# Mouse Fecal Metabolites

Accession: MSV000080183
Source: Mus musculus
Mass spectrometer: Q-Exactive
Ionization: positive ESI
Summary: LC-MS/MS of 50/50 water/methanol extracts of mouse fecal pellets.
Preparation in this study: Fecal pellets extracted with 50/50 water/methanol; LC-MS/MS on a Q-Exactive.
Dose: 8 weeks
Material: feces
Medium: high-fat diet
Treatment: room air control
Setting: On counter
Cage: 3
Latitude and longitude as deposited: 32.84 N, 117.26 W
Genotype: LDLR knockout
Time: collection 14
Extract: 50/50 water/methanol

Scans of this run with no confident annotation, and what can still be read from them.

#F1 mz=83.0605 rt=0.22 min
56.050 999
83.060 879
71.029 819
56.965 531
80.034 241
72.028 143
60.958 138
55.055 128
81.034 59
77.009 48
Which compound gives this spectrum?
Ion formula C4H7N2+; adduct and structure open. This scan alone may not settle the call.

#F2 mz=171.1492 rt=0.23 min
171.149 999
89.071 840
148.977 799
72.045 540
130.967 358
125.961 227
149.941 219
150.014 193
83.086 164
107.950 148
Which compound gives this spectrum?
[M+H]+ of C9H18N2O; a weak lead is 3-Cyclohexyl-1,1-dimethylurea, CN(C)C(=O)NC1CCCCC1 or something close to it.

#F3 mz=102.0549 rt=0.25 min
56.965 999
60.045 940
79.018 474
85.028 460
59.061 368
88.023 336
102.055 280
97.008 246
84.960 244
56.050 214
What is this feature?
Ion formula C4H8NO2+; adduct and structure open. Possibly formed in the source. Some main peaks are unassigned, so the spectrum may be mixed.

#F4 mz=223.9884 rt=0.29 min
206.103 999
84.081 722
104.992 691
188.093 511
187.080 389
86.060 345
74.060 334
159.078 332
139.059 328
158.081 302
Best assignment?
Reads as inorganic or metal-containing ion. This scan alone may not settle the call. (p = 0.78)

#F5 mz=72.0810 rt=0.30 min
55.055 999 C4H7+ loss of NH3
72.081 666 precursor
57.058 296
56.050 68 C3H6N+ loss of CH4
56.058 64
53.039 32
Best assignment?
Ion formula C4H10N+; adduct and structure open. Possibly formed in the source. (p = 1.00)

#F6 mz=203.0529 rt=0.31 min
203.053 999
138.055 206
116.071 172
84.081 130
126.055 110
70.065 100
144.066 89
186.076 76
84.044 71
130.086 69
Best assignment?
Low-mass fragments fit 84.044 C4H6NO+.

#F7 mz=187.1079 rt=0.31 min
116.071 999 C5H10NO2+ loss of C3H5NO
70.065 573 C4H8N+ loss of C4H7NO3
187.108 169 precursor
84.081 156 C5H10N+ loss of C3H5NO3
72.081 156 C4H10N+ loss of C4H5NO3
124.037 137
129.102 135 C6H13N2O+ loss of C2H2O2
130.086 80 C6H12NO2+ loss of C2H3NO
86.096 64 C5H12N+ loss of C3H3NO3
117.074 63
Identity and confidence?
[M+H]+ of C8H14N2O3; probably Alanyl-proline, CC(N)C(=O)N1CCCC1C(=O)O or a near isomer. Likely class: Carboxylic acids and derivatives. (p = 0.73).
Chance of each structure for C8H14N2O3 [M+H]+: Alanyl-proline, CC(N)C(=O)N1CCCC1C(=O)O, p=0.73; none of these, p=0.27

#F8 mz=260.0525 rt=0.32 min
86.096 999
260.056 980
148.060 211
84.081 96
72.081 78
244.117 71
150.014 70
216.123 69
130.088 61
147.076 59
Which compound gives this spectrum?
Low-mass fragments fit 72.081 C4H10N+. Tentative formulas, best first: C6H15NO8P+ (score 0.11, explains 59%).
